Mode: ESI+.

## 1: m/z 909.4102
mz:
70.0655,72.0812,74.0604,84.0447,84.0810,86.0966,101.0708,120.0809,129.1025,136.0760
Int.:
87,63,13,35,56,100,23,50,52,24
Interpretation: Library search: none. No formula scored well. Low-mass fragments fit 136.0760 C8H10NO+, 120.0809 C8H10N+, 101.0708 C4H9N2O+, 86.0966 C5H12N+, 84.0810 C5H10N+, 84.0447 C4H6NO+, 74.0604 C3H8NO+, 72.0812 C4H10N+, 70.0655 C4H8N+. Commonly read as 136.0760 (tyrosine immonium), 120.0809 (phenylalanine immonium), 86.0966 (leucine or isoleucine immonium), though other structures fit. tR 4.2 min.

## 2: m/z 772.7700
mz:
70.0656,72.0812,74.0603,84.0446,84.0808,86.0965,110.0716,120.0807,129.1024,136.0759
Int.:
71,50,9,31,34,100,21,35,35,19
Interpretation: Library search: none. No formula scored well. Low-mass fragments fit 136.0759 C8H10NO+, 120.0807 C8H10N+, 110.0716 C5H8N3+, 86.0965 C5H12N+, 84.0808 C5H10N+, 84.0446 C4H6NO+, 74.0603 C3H8NO+, 72.0812 C4H10N+, 70.0656 C4H8N+. Commonly read as 136.0759 (tyrosine immonium), 120.0807 (phenylalanine immonium), 110.0716 (histidine immonium), though other structures fit. tR 4.2 min.

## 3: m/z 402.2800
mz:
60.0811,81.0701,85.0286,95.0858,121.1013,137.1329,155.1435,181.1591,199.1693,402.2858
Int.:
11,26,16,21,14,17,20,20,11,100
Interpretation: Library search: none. No formula scored well. Low-mass fragments fit 155.1435 C10H19O+, 137.1329 C10H17+, 121.1013 C9H13+, 95.0858 C7H11+, 85.0286 C4H5O2+, 81.0701 C6H9+, 60.0811 C3H10N+. Commonly read as 85.0286 (the acylcarnitine marker), though other structures fit. tR 4.2 min.

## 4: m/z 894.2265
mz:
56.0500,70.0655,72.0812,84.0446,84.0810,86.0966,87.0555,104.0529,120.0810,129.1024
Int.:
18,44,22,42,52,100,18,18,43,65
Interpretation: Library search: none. No formula scored well. Low-mass fragments fit 120.0810 C8H10N+, 87.0555 C3H7N2O+, 86.0966 C5H12N+, 84.0810 C5H10N+, 84.0446 C4H6NO+, 72.0812 C4H10N+, 70.0655 C4H8N+, 56.0500 C3H6N+. Commonly read as 120.0810 (phenylalanine immonium), 86.0966 (leucine or isoleucine immonium), 84.0810 (lysine or pipecolate immonium), though other structures fit. tR 4.3 min.

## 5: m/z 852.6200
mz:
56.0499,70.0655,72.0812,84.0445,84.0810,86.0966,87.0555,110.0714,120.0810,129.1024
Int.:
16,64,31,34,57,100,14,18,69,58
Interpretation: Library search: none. No formula scored well. Low-mass fragments fit 120.0810 C8H10N+, 110.0714 C5H8N3+, 87.0555 C3H7N2O+, 86.0966 C5H12N+, 84.0810 C5H10N+, 84.0445 C4H6NO+, 72.0812 C4H10N+, 70.0655 C4H8N+, 56.0499 C3H6N+. Commonly read as 120.0810 (phenylalanine immonium), 110.0714 (histidine immonium), 86.0966 (leucine or isoleucine immonium), though other structures fit. tR 4.3 min.

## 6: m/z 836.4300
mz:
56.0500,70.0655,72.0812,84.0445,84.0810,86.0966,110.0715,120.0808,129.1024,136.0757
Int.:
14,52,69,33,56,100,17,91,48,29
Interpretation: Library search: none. No formula scored well. Low-mass fragments fit 136.0757 C8H10NO+, 120.0808 C8H10N+, 110.0715 C5H8N3+, 86.0966 C5H12N+, 84.0810 C5H10N+, 84.0445 C4H6NO+, 72.0812 C4H10N+, 70.0655 C4H8N+, 56.0500 C3H6N+. Commonly read as 136.0757 (tyrosine immonium), 120.0808 (phenylalanine immonium), 110.0715 (histidine immonium), though other structures fit. tR 4.4 min.

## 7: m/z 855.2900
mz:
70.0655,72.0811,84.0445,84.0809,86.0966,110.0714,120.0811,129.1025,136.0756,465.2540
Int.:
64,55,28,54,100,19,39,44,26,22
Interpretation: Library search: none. No formula scored well. Low-mass fragments fit 120.0811 C8H10N+, 110.0714 C5H8N3+, 86.0966 C5H12N+, 84.0809 C5H10N+, 84.0445 C4H6NO+, 72.0811 C4H10N+, 70.0655 C4H8N+. Commonly read as 120.0811 (phenylalanine immonium), 110.0714 (histidine immonium), 86.0966 (leucine or isoleucine immonium), though other structures fit. tR 4.5 min.

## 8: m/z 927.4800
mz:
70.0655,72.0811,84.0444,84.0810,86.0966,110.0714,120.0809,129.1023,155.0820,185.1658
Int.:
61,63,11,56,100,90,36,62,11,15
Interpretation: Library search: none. No formula scored well. Low-mass fragments fit 155.0820 C7H11N2O2+, 120.0809 C8H10N+, 110.0714 C5H8N3+, 86.0966 C5H12N+, 84.0810 C5H10N+, 84.0444 C4H6NO+, 72.0811 C4H10N+, 70.0655 C4H8N+. Commonly read as 120.0809 (phenylalanine immonium), 110.0714 (histidine immonium), 86.0966 (leucine or isoleucine immonium), though other structures fit. tR 4.7 min.

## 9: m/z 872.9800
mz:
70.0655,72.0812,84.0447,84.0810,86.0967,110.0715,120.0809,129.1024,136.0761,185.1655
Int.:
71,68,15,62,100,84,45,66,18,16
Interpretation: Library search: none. No formula scored well. Low-mass fragments fit 136.0761 C8H10NO+, 120.0809 C8H10N+, 110.0715 C5H8N3+, 86.0967 C5H12N+, 84.0810 C5H10N+, 84.0447 C4H6NO+, 72.0812 C4H10N+, 70.0655 C4H8N+. Commonly read as 136.0761 (tyrosine immonium), 120.0809 (phenylalanine immonium), 110.0715 (histidine immonium), though other structures fit. tR 4.7 min.

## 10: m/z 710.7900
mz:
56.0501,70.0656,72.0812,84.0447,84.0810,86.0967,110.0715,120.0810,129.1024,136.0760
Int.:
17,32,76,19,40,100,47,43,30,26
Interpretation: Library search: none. No formula scored well. Low-mass fragments fit 136.0760 C8H10NO+, 120.0810 C8H10N+, 110.0715 C5H8N3+, 86.0967 C5H12N+, 84.0810 C5H10N+, 84.0447 C4H6NO+, 72.0812 C4H10N+, 70.0656 C4H8N+, 56.0501 C3H6N+. Commonly read as 136.0760 (tyrosine immonium), 120.0810 (phenylalanine immonium), 110.0715 (histidine immonium), though other structures fit. tR 4.8 min.

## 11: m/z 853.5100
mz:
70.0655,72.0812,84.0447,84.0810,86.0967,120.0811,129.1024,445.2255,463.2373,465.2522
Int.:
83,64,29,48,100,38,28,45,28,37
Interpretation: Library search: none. No formula scored well. Low-mass fragments fit 120.0811 C8H10N+, 86.0967 C5H12N+, 84.0810 C5H10N+, 84.0447 C4H6NO+, 72.0812 C4H10N+, 70.0655 C4H8N+. Commonly read as 120.0811 (phenylalanine immonium), 86.0967 (leucine or isoleucine immonium), 84.0810 (lysine or pipecolate immonium), though other structures fit. tR 4.8 min.

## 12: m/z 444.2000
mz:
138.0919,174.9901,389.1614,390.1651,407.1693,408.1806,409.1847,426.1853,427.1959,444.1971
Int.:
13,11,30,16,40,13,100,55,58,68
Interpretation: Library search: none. No formula scored well. Precursor loses 2 H2O to 408.1806. Low-mass fragments fit 138.0919 C8H12NO+. tR 5.0 min.

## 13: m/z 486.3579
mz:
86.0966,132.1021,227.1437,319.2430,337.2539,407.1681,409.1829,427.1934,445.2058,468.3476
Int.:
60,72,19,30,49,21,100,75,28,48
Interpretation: Ion formula probably C30H48NO4+. This ion alone may not settle the call. tR 5.2 min.

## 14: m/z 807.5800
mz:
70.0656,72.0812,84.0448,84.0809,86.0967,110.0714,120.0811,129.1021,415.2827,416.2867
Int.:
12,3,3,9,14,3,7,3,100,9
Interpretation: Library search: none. No formula scored well. Low-mass fragments fit 120.0811 C8H10N+, 86.0967 C5H12N+, 84.0809 C5H10N+, 70.0656 C4H8N+. tR 5.7 min.

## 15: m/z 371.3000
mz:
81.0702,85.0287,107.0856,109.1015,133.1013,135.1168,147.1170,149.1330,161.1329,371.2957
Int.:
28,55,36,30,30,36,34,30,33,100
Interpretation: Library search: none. No formula scored well. Low-mass fragments fit 161.1329 C12H17+, 149.1330 C11H17+, 147.1170 C11H15+, 135.1168 C10H15+, 133.1013 C10H13+, 109.1015 C8H13+, 107.0856 C8H11+, 85.0287 C4H5O2+, 81.0702 C6H9+. tR 5.9 min.

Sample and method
Species: Mus musculus
Mass spectrometer: Q Exactive
This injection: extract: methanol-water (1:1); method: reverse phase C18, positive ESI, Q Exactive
Data set: ABX 3D Mouse Plates 1-16
